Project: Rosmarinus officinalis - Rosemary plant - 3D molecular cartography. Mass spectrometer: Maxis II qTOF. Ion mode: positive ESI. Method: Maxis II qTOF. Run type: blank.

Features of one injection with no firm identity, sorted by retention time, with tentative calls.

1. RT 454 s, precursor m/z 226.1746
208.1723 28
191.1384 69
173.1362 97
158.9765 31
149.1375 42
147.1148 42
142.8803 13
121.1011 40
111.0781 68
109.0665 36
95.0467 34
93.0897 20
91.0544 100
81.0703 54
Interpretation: Losses from the precursor: H2O + NH3 to 191.1384. No confident formula. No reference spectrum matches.

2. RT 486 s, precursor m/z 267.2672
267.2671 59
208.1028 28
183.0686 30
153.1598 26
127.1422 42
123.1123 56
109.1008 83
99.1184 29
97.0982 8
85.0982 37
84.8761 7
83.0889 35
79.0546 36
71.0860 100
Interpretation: C18H35O+; most likely C18H34O as [M+H]+. No structure assigned. Some main peaks are unassigned, so the spectrum may be mixed.

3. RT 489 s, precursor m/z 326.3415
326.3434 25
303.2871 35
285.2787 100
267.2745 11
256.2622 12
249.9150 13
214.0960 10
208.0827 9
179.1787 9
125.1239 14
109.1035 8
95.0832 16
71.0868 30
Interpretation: Tentative composition C21H44NO+. Some main peaks are unassigned, so the spectrum may be mixed.

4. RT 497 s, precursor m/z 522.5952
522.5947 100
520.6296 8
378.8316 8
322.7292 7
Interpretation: Tentative composition C36H76N+.

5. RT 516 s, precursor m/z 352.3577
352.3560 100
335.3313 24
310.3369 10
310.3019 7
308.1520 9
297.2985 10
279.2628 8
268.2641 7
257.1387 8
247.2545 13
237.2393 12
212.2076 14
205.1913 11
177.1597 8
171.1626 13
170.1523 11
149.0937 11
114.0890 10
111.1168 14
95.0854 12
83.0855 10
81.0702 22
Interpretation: Tentative composition C23H46NO+.
